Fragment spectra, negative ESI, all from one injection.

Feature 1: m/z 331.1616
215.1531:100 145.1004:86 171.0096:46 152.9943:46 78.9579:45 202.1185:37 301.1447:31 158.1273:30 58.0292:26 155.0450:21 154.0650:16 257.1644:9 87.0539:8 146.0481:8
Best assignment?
Ion C13H23N4O6-, likely [M-H]- of C13H24N4O6; structure open. Class: Polypeptides. Retention time: 6.7 min.
Assigned peaks: 202.1185: C8H16N3O3-; 155.0450: C6H7N2O3-; 154.0650: C11H8N-; 58.0292: C2H4NO-
Structure candidates for C13H24N4O6 [M-H]-, most likely first: 0.05 CC(=O)NCC(=O)NC(CO)C(=O)NC(CCCCN)C(=O)O (in silico); 0.05 CC(=O)NC(CO)C(=O)NCC(=O)NC(CCCCN)C(=O)O (in silico); 0.90 none of these

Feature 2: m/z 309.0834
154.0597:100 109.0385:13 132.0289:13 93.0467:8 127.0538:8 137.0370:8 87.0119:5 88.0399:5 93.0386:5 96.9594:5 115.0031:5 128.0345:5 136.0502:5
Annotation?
Low-mass fragments fit 115.0031 C4H3O4-, 88.0399 C3H6NO2-. No confident formula. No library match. Retention time: 6.8 min.

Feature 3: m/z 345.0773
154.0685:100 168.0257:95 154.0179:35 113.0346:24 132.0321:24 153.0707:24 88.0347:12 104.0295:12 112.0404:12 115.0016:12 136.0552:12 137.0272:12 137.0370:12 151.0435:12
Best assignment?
Low-mass fragments fit 113.0346 C4H5N2O2-, 112.0404 C5H6NO2-. No confident formula. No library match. The spectrum may be mixed. Retention time: 6.8 min.

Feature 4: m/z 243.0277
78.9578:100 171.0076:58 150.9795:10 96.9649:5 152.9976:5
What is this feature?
Ion C6H12O8P-, likely [M-H]- of C6H13O8P; structure open. A better scan would help confirm this. Retention time: 6.7 min.
Assigned peaks: 171.0076: C3H8O6P- loss of C3H4O2; 150.9795: C3H4O5P- loss of C3H8O3; 78.9578: O3P-
Structure candidates for C6H13O8P [M-H]-, most likely first: 0.23 Rhamnulose 1-phosphate, CC(O)C(O)C(O)C(=O)COP(=O)(O)O; 0.03 O=CCC(O)C(O)C(O)COP(=O)(O)O; 0.74 none of these

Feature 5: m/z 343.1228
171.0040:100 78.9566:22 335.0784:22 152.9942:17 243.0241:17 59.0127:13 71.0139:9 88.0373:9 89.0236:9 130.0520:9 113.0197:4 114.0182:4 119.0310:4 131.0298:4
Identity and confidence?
Low-mass fragments fit 89.0236 C3H5O3-, 71.0139 C3H3O2-, 59.0127 C2H3O2-. No confident formula. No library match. The spectrum may be mixed. Retention time: 6.8 min.

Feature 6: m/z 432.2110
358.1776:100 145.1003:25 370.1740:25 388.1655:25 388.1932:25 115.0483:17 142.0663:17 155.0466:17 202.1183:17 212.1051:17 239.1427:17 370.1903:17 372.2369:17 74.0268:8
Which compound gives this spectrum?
Low-mass fragments fit 142.0663 C10H8N-. No confident formula. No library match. Retention time: 6.8 min.

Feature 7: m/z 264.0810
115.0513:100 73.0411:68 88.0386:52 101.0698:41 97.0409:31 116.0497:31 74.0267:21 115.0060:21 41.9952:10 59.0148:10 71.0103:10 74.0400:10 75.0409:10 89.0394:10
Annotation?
Low-mass fragments fit 97.0409 C4H5N2O-, 73.0411 C2H5N2O-, 59.0148 C2H3O2-. No confident formula. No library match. The spectrum may be mixed. Retention time: 6.7 min.

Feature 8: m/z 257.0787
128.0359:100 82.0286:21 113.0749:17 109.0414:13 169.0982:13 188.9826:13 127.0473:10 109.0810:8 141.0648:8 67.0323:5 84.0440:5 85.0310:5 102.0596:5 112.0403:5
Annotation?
Best ion formula, uncertain: C10H13N2O6-. A better scan would help confirm this. Retention time: 6.7 min.
Assigned peaks: 169.0982: C8H13N2O2- loss of C2O4; 128.0359: C5H6NO3-; 112.0403: C5H6NO2-; 109.0414: C5H5N2O-; 82.0286: C4H4NO-

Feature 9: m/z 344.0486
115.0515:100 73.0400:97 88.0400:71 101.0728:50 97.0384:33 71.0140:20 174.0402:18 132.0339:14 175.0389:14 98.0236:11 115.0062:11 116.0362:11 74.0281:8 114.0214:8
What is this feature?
Low-mass fragments fit 101.0728 C4H9N2O-, 88.0400 C3H6NO2-, 73.0400 C2H5N2O-, 71.0140 C3H3O2-. No confident formula. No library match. Retention time: 6.7 min.

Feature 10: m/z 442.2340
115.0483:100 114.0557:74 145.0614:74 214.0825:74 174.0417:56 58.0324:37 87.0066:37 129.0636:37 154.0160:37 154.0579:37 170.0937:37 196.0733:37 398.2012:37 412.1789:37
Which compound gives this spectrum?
Low-mass fragments fit 145.0614 C5H9N2O3-, 114.0557 C5H8NO2-. No confident formula. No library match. Retention time: 6.7 min.

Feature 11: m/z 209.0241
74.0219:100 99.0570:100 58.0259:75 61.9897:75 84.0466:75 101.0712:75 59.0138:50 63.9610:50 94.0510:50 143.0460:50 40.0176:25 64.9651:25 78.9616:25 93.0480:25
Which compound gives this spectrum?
Low-mass fragments fit 101.0712 C4H9N2O-, 99.0570 C4H7N2O-, 84.0466 C4H6NO-, 59.0138 C2H3O2-. No confident formula. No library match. Retention time: 6.8 min.

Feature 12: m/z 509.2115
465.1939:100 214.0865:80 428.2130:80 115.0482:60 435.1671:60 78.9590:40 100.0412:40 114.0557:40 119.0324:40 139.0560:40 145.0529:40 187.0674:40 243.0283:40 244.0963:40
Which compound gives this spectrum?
Low-mass fragments fit 114.0557 C5H8NO2-, 100.0412 C4H6NO2-. No confident formula. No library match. Retention time: 6.7 min.

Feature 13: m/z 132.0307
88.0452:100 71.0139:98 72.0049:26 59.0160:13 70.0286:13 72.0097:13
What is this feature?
Ion formula C4H6NO4-; adduct and structure open. Some main peaks are unassigned, so the spectrum may be mixed. Retention time: 6.8 min.

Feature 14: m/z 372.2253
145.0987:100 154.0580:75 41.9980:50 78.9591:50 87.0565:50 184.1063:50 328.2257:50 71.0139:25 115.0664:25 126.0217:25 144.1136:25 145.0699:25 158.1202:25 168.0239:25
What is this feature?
Low-mass fragments fit 87.0565 C3H7N2O-, 71.0139 C3H3O2-. No confident formula. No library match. Retention time: 6.8 min.

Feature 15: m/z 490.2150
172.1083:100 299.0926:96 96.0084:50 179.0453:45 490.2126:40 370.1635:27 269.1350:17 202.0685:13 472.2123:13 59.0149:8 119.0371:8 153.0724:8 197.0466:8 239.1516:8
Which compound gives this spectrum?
Low-mass fragments fit 59.0149 C2H3O2-. No confident formula. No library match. Retention time: 6.8 min.

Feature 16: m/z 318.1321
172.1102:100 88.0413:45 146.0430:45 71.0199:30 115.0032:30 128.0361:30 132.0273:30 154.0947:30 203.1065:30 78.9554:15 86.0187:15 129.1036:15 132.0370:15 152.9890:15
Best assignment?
Low-mass fragments fit 115.0032 C4H3O4-, 88.0413 C3H6NO2-. No confident formula. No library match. Retention time: 6.7 min.

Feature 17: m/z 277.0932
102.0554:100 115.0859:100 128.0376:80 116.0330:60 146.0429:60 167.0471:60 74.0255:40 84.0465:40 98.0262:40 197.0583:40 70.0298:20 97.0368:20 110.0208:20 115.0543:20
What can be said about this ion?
Low-mass fragments fit 102.0554 C4H8NO2-, 84.0465 C4H6NO-, 74.0255 C2H4NO2-, 70.0298 C3H4NO-. No confident formula. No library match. Retention time: 6.7 min.

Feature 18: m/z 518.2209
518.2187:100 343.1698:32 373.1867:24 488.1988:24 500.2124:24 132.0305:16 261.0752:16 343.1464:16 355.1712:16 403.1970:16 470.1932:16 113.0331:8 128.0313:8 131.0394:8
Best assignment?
Mass differences fit H2O to 500.2124. No confident formula. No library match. Retention time: 6.7 min.

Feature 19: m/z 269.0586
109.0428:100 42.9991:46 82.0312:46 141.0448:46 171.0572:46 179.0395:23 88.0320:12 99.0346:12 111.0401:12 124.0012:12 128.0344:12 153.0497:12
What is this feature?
Tentative formulas, best first: C9H12F3N2O2S-, score 0.12. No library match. Retention time: 6.7 min.

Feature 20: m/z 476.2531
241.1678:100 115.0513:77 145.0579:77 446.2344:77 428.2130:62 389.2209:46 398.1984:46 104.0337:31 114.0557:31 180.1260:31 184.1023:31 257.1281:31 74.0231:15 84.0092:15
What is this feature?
Low-mass fragments fit 114.0557 C5H8NO2-, 84.0092 C3H2NO2-. No confident formula. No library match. Retention time: 6.7 min.

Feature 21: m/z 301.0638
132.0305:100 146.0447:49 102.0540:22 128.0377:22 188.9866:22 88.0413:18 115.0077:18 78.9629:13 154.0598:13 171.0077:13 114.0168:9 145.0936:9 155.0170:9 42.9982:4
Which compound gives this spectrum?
Ion C9H12F3N2O6-, likely [M+CF3COO]- of C7H12N2O4; structure open. This ion alone may not settle the call. Retention time: 6.7 min.
Assigned peaks: 155.0170: C4H5F2O4-; 146.0447: C5H8NO4-; 132.0305: C4H6NO4-; 88.0413: C3H6NO2-; 42.9982: C2F-

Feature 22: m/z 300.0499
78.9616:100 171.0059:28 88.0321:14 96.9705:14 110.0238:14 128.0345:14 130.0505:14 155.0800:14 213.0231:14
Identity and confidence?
Best ion formula, uncertain: C8H15NO9P-. Some main peaks are unassigned, so the spectrum may be mixed. Retention time: 6.8 min.

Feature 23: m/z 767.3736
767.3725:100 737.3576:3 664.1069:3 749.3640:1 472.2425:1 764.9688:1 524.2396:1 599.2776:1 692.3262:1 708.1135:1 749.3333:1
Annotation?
Mass differences fit H2O to 749.3640, CH2O to 737.3576. No confident formula. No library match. Retention time: 6.8 min.

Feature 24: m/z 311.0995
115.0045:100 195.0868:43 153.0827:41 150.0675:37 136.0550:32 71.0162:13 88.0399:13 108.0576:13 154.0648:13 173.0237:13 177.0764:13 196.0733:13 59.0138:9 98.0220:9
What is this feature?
Low-mass fragments fit 115.0045 C4H3O4-, 88.0399 C3H6NO2-, 59.0138 C2H3O2-. No confident formula. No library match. Retention time: 6.7 min.

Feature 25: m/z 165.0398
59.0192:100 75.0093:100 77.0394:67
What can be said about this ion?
Best ion formula, uncertain: C5H9O6-. Some main peaks are unassigned, so the spectrum may be mixed. Retention time: 6.7 min.

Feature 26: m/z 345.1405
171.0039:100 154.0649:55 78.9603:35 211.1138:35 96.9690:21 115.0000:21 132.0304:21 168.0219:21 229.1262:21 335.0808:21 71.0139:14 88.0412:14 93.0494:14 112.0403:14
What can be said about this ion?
Best ion formula, uncertain: C13H21N4O7-. This ion alone may not settle the call. Retention time: 6.8 min.
Assigned peaks: 171.0039: C5H3N2O5-; 154.0649: C11H8N-; 132.0304: C4H6NO4-; 112.0403: C5H6NO2-; 88.0412: C3H6NO2-; 71.0139: C3H3O2-

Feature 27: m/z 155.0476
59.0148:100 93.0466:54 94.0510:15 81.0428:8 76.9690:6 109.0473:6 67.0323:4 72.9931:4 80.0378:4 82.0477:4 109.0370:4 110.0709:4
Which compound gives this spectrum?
Low-mass fragments fit 59.0148 C2H3O2-. Tentative formulas, best first: C4H12O4P-, score 0.85. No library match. Retention time: 6.8 min.

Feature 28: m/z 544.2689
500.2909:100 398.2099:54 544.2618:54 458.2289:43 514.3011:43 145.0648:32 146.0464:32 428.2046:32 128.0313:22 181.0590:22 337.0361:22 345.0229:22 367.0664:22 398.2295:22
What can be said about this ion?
Mass differences fit C6H10O4 to 398.2099. No confident formula. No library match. Retention time: 6.8 min.

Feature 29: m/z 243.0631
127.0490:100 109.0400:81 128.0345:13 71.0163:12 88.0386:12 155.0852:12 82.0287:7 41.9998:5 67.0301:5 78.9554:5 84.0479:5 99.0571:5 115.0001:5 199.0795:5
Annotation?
Ion formula C9H11N2O6-; adduct and structure open. Retention time: 6.8 min.

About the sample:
Organism: Homo sapiens
Instrument: ABI Sciex 6600 TripleTOF
Material: Cultured cells
Genotype: wild type
Strain: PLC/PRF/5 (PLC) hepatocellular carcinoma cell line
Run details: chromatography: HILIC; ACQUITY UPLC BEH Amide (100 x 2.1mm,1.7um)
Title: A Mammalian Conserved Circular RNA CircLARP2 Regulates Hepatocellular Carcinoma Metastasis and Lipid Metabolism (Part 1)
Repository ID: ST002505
